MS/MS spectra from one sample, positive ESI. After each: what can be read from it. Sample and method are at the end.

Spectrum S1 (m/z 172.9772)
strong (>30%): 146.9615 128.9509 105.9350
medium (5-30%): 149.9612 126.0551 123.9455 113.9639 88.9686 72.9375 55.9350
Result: Reads as inorganic or metal-containing ion. Observed at 0.3 min.

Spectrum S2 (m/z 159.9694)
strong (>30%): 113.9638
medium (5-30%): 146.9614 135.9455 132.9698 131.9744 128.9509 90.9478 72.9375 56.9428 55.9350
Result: Reads as inorganic or metal-containing ion. Observed at 0.6 min.

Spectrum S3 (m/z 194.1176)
strong (>30%): 194.1178 [C11H16NO2+ precursor] 135.0442 [C8H7O2+ (loss of C3H9N)]
medium (5-30%): 176.0707 170.9735 148.0757 [C9H10NO+ (loss of C2H6O)] 134.0601 [C8H8NO+ (loss of C3H8O)] 98.0602 [C5H8NO+ (loss of C6H8O)] 89.0599 81.0337 [C5H5O+] 58.0657 [C3H8N+]
Result: Ion C11H16NO2+, likely [M+H]+ of C11H15NO2; structure open. Observed at 0.4 min.

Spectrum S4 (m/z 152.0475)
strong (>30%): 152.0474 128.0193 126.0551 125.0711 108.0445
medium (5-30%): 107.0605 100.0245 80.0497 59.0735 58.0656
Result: Ion formula probably C6H11KNO+. This ion alone may not settle the call. Much of the strong signal is not assigned to this ion. Observed at 0.8 min.

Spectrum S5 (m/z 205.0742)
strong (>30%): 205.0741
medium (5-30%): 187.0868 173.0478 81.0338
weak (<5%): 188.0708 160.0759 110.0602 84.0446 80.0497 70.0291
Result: Precursor loses CH4O to 173.0478. Fragments with one fitting formula: 110.0602 C6H8NO+, 84.0446 C4H6NO+, 81.0338 C5H5O+, 80.0497 C5H6N+, 70.0291 C3H4NO+. Possible markers: 84.0446 (glutamate or glutamine fragment). No formula scored well. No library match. Observed at 0.4 min.

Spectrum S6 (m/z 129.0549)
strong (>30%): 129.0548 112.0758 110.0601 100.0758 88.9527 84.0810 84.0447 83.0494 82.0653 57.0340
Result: Precursor loses CH2O2 to 83.0494. Fragments with one fitting formula: 84.0447 C4H6NO+, 83.0494 C5H7O+, 57.0340 C3H5O+. Possible markers: 84.0447 (glutamate or glutamine fragment). No formula scored well. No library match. Observed at 0.7 min.

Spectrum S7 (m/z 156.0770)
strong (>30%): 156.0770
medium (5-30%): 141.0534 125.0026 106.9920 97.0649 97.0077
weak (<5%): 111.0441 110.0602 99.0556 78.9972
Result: Ion C6H10N3O2+, likely [M+H]+ of C6H9N3O2; structure open. Observed at 0.6 min.

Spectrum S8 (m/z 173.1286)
strong (>30%): 100.0758 [C5H10NO+ (loss of C3H7NO)] 99.0917 [C5H11N2+ (loss of C3H6O2)]
medium (5-30%): 138.0552 128.9508 126.0550 117.1023 [C5H13N2O+ (loss of C3H4O)] 111.0441 109.1014 100.1121 [C6H14N+ (loss of C2H3NO2)] 67.0546 [C5H7+]
Result: Ion C8H17N2O2+, likely [M+H]+ of C8H16N2O2; structure open. Observed at 0.5 min.

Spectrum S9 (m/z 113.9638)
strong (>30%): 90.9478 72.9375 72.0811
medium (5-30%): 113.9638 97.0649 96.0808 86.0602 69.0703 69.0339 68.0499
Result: Probably not a sample metabolite as such: iron adduct ion, FeC2H4NO+. A better scan would help confirm this. Observed at 0.6 min.

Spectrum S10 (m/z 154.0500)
strong (>30%): 126.0551 [C6H8NO2+ (loss of CO)] 108.0445 [C6H6NO+ (loss of CH2O2)]
medium (5-30%): 136.0759 125.0711 109.0479 109.0287 [C6H5O2+ (loss of CH3NO)] 108.0809 107.0605 81.0337 [C5H5O+ (loss of C2H3NO2)] 80.0498 [C5H6N+ (loss of C2H2O3)]
Result: Ion C7H8NO3+, likely [M+H]+ of C7H7NO3; structure open. Observed at 0.4 min.

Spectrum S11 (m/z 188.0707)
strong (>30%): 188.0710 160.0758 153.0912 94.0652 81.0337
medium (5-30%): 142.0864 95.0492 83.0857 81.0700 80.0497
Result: Ion formula probably C11H10NO2+. Observed at 0.5 min.

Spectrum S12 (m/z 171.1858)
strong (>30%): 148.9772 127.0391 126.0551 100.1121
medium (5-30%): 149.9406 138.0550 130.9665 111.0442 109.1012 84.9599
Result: Ion C10H23N2+, likely [M+H]+ of C10H22N2; structure open. Much of the strong signal is not assigned to this ion. Observed at 0.6 min.

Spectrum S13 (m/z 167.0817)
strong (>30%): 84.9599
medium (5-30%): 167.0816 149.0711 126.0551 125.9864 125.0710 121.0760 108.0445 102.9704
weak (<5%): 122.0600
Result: Ion C8H11N2O2+, likely [M+H]+ of C8H10N2O2; structure open. Much of the strong signal is not assigned to this ion. Observed at 0.5 min.

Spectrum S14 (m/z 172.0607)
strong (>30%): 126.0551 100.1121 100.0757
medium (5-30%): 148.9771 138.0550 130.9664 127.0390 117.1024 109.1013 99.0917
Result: The ion is C7H10NO4+. A better scan would help confirm this. Observed at 0.6 min.

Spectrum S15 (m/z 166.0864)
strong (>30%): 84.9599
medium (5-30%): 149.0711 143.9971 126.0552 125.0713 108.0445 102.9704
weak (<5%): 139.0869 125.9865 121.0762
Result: The ion is C9H12NO2+. A better scan would help confirm this. Much of the strong signal is not assigned to this ion. Observed at 0.3 min.

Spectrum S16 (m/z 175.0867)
strong (>30%): 175.0868 [C10H11N2O+ precursor] 81.0338 [C5H5O+ (loss of C5H6N2)] 80.0498 [C5H6N+ (loss of C5H5NO)]
medium (5-30%): 158.0815 149.0236 148.0758 [C9H10NO+ (loss of HCN)] 128.9509 126.0552 108.0445 [C6H6NO+ (loss of C4H5N)] 97.0649 [C6H9O+ (loss of C4H2N2)]
Result: Ion formula probably C10H11N2O+. Observed at 0.4 min.

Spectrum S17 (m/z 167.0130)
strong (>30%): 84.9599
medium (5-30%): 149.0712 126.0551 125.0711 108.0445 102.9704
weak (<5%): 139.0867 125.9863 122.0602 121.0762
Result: Probably not a sample metabolite as such: calcium adduct ion, CaC5H7N2O2+. Observed at 0.3 min.

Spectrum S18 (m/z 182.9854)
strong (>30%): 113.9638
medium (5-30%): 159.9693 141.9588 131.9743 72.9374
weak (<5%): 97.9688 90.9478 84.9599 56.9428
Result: Reads as inorganic or metal-containing ion. Observed at 0.5 min.

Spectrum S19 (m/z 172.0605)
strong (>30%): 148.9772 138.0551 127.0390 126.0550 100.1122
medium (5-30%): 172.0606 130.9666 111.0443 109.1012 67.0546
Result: The ion is C7H10NO4+. A better scan would help confirm this. Observed at 0.9 min.

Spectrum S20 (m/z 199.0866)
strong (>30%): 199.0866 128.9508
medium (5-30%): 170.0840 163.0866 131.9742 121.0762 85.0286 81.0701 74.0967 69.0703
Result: Ion formula probably C12H11N2O+. A better scan would help confirm this. Observed at 0.6 min.

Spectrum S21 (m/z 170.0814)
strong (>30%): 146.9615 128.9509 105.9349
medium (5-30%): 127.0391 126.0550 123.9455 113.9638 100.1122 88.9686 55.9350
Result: The ion is C8H12NO3+. A better scan would help confirm this. Much of the strong signal is not assigned to this ion. Observed at 0.4 min.

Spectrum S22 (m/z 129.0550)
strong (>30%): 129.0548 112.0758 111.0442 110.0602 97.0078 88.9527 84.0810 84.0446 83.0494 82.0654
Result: Precursor loses H2O to 111.0442, CH2O2 to 83.0494. Fragments with one fitting formula: 111.0442 C6H7O2+, 84.0446 C4H6NO+, 83.0494 C5H7O+. Possible markers: 84.0446 (glutamate or glutamine fragment). No formula scored well. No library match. Observed at 0.3 min.

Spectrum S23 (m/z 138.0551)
strong (>30%): 138.0551 [C7H8NO2+ precursor] 122.0601 121.0761 111.9685 110.0602 [C6H8NO+ (loss of CO)] 95.0494 [C6H7O+ (loss of HNCO)] 94.0652 [C6H8N+ (loss of CO2)] 83.0494 [C5H7O+ (loss of C2HNO)] 82.0654 [C5H8N+ (loss of C2O2)] 67.0546 [C5H7+ (loss of C2HNO2)]
Result: The ion is C7H8NO2+. Observed at 0.4 min.

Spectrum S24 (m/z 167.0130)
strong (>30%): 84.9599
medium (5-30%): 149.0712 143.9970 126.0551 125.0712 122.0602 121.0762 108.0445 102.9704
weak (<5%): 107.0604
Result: Probably not a sample metabolite as such: calcium adduct ion, CaC5H7N2O2+. Observed at 0.7 min.

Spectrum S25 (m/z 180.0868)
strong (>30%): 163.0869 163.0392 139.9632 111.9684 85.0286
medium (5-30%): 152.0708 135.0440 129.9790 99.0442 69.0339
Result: Ion formula probably C6H14NO5+. Much of the strong signal is not assigned to this ion. Observed at 0.6 min.

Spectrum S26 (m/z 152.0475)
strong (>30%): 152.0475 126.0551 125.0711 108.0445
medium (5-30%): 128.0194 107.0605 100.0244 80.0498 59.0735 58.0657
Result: Ion formula probably C6H11KNO+. This ion alone may not settle the call. Much of the strong signal is not assigned to this ion. Observed at 0.5 min.

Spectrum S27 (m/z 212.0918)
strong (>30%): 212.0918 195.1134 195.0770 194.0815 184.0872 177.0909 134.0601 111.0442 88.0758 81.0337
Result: Precursor loses H2O to 194.0815. Candidate ion formulas, none certain: C10H14NO4+, score 0.87. The first would be C10H13NO4 as [M+H]+. If C10H14NO4+: fragment formulas: 194.0815 C10H12NO3+, 134.0601 C8H8NO+, 111.0442 C6H7O2+, 88.0758 C4H10NO+, 81.0337 C5H5O+. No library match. Observed at 0.6 min.

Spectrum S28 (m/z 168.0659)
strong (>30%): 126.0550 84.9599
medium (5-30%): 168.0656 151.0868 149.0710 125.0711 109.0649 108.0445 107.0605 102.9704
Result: Ion formula probably C8H10NO3+. Much of the strong signal is not assigned to this ion. Observed at 0.8 min.

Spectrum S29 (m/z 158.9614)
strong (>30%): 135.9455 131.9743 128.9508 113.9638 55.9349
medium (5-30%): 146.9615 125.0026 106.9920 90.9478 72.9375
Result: Reads as inorganic or metal-containing ion. Observed at 0.8 min.

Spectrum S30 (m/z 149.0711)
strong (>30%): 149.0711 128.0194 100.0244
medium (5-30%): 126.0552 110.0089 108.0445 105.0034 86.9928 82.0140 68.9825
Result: The ion is C8H9N2O+. This ion alone may not settle the call. Much of the strong signal is not assigned to this ion. Observed at 0.7 min.

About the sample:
MS platform: Q Exactive
Sample metadata: method: solvent blank; run type: blank
